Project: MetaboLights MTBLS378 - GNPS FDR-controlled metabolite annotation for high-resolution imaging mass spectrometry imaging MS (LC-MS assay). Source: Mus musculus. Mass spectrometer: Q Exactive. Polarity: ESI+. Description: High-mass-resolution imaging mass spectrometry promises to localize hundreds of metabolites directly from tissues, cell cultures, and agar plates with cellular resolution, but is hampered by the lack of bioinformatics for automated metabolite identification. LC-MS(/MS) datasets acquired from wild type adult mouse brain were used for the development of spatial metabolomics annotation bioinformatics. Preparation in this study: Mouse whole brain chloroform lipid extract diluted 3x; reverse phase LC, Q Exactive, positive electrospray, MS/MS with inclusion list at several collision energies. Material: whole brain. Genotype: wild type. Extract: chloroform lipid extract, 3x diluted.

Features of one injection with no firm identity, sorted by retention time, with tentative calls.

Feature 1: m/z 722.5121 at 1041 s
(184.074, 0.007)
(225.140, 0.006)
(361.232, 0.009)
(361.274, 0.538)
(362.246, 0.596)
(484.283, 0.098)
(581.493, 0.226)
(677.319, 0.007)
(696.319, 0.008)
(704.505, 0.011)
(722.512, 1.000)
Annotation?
Tentatively the lipid PE O-36:6 (C41H72NO7P, [M+H]+).
Annotated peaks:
- 722.512 = C41H73NO7P+ (precursor)
- 581.493 = C39H65O3+ loss of C2H8NO4P
- 484.283 = C25H43NO6P+
- 361.274 = C23H37O3+

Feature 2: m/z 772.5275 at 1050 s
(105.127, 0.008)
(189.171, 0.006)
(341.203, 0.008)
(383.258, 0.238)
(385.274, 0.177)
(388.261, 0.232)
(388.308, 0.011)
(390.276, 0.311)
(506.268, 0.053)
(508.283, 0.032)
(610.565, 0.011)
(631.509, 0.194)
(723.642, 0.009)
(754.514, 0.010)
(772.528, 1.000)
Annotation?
Tentatively the lipid PE O-40:9 (C45H74NO7P, [M+H]+).
Annotated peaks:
- 772.528 = C45H75NO7P+ (precursor)
- 631.509 = C43H67O3+ loss of C2H8NO4P
- 508.283 = C27H43NO6P+
- 506.268 = C27H41NO6P+

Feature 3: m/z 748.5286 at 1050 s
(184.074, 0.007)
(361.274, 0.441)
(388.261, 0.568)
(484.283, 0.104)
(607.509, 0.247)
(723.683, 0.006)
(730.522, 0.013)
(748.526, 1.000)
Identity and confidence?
Tentatively the lipid PE O-38:7 (C43H74NO7P, [M+H]+).
Annotated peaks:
- 748.526 = C43H75NO7P+ (precursor)
- 607.509 = C41H67O3+ loss of C2H8NO4P
- 484.283 = C25H43NO6P+
- 361.274 = C23H37O3+

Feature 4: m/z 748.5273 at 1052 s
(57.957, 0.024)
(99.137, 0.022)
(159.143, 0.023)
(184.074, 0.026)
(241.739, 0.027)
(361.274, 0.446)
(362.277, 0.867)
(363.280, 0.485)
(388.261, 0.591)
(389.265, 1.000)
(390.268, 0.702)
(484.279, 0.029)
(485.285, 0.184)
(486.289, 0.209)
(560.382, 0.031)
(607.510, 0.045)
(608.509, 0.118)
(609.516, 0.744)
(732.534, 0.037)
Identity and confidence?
Tentative composition C43H75NO7P+.
Annotated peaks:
- 607.510 = C41H67O3+ loss of C2H8NO4P
- 361.274 = C23H37O3+

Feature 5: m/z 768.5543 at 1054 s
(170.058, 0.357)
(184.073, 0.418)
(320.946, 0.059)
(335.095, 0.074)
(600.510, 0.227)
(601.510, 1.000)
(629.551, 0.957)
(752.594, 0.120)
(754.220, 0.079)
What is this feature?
Likely the lipid PC 33:1 (C41H80NO8P, [M+Na]+). This ion alone may not settle the call.
Annotated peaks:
- 629.551 = C39H74NaO4+ loss of C2H6NO4P

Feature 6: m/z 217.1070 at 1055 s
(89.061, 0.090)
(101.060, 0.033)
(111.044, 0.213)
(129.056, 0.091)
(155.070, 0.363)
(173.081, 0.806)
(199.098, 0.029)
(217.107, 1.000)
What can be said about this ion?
[M+H]+ of C10H16O5; a weak lead is Lactone G (AA-DEG), O=C1CCCCC(=O)OCCOCCO1 or something close to it.
Structure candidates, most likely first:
- 0.32 Lactone G (AA-DEG), O=C1CCCCC(=O)OCCOCCO1 as [M+H]+
- 0.07 bis(2-hydroxyethyl) hexanedioate, O=C(CCCCC(=O)OCCO)OCCO as [M+H-H2O]+
- 0.06 6-[2-(2-hydroxyethoxy)ethoxy]-6-oxohexanoic acid, O=C(O)CCCCC(=O)OCCOCCO as [M+H-H2O]+
- 0.55 other
Annotated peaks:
- 217.107 = C10H17O5+ (precursor)
- 173.081 = C8H13O4+ loss of C2H4O
- 155.070 = C8H11O3+ loss of C2H6O2
- 129.056 = C6H9O3+ loss of C4H8O2
- 111.044 = C6H7O2+ loss of C4H10O3
- 101.060 = C5H9O2+ loss of C5H8O3
- 89.061 = C4H9O2+ loss of C6H8O3

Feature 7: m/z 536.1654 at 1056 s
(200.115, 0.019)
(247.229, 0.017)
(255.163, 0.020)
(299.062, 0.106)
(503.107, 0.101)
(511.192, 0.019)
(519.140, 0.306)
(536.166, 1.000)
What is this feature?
Likely siloxane background ion. This scan alone may not settle the call.

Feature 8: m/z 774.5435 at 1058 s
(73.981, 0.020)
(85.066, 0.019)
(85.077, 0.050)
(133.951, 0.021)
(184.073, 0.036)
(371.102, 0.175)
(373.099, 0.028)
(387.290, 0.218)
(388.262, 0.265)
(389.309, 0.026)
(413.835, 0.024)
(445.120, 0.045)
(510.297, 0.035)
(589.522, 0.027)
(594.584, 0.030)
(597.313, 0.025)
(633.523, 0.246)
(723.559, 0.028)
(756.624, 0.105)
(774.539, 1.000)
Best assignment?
Ion formula C45H77NO7P+; adduct and structure open.

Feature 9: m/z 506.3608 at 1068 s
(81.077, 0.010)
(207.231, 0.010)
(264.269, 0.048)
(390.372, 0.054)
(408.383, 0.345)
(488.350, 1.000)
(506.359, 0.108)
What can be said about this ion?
Ion C26H53NO6P+, likely [M+H]+ of C26H52NO6P; structure open.
Annotated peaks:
- 506.359 = C26H53NO6P+ (precursor)
- 488.350 = C26H51NO5P+ loss of H2O
- 408.383 = C26H50NO2+ loss of H3PO4
- 264.269 = C18H34N+

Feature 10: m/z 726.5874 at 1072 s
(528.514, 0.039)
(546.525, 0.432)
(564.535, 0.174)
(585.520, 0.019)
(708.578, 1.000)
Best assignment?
Ion C42H80NO8+, likely [M+H]+ of C42H79NO8; structure open. Likely class: Sphingolipids.
Annotated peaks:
- 708.578 = C42H78NO7+ loss of H2O
- 564.535 = C36H70NO3+ loss of C6H10O5
- 546.525 = C36H68NO2+ loss of C6H12O6

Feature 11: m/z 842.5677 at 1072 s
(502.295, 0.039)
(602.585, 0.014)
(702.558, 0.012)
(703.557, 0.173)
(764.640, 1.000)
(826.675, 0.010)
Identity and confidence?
Tentative composition C47H82NNaO8P+. Some main peaks are unassigned, so the spectrum may be mixed.

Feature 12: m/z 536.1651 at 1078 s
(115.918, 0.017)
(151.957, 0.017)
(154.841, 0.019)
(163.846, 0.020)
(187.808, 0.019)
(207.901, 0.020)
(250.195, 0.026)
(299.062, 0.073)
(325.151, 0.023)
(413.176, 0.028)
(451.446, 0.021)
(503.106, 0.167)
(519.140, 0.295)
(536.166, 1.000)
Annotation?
Likely siloxane background ion. This scan alone may not settle the call.

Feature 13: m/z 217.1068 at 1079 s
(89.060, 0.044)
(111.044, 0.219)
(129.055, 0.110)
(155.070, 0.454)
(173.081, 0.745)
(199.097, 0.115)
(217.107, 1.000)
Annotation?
[M+H]+ of C10H16O5; a weak lead is Lactone G (AA-DEG), O=C1CCCCC(=O)OCCOCCO1 or something close to it.
Structure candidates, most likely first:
- 0.32 Lactone G (AA-DEG), O=C1CCCCC(=O)OCCOCCO1 as [M+H]+
- 0.07 bis(2-hydroxyethyl) hexanedioate, O=C(CCCCC(=O)OCCO)OCCO as [M+H-H2O]+
- 0.06 6-[2-(2-hydroxyethoxy)ethoxy]-6-oxohexanoic acid, O=C(O)CCCCC(=O)OCCOCCO as [M+H-H2O]+
- 0.55 other
Annotated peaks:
- 217.107 = C10H17O5+ (precursor)
- 199.097 = C10H15O4+ loss of H2O
- 173.081 = C8H13O4+ loss of C2H4O
- 155.070 = C8H11O3+ loss of C2H6O2
- 129.055 = C6H9O3+ loss of C4H8O2
- 111.044 = C6H7O2+ loss of C4H10O3
- 89.060 = C4H9O2+ loss of C6H8O3

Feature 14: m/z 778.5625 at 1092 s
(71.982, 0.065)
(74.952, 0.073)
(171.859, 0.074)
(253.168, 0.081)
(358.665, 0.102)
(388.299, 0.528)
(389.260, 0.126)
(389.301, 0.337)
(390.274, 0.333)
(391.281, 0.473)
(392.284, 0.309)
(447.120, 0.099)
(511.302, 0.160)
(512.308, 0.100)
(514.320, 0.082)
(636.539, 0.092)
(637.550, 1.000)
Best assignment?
Tentatively the lipid PE O-40:7 (C45H78NO7P, [M+H]+). What was isolated is the M+2 isotope of that ion.

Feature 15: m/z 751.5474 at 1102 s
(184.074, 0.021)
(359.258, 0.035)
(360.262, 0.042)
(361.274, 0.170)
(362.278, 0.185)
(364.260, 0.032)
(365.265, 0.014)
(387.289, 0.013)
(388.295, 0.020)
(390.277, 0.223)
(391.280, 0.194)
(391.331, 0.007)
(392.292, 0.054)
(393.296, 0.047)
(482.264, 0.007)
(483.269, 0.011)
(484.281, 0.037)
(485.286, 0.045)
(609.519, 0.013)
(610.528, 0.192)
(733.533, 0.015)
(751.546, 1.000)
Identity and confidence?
Ion formula C43H77NO7P+; adduct and structure open. What was isolated is the M+1 isotope of that ion.
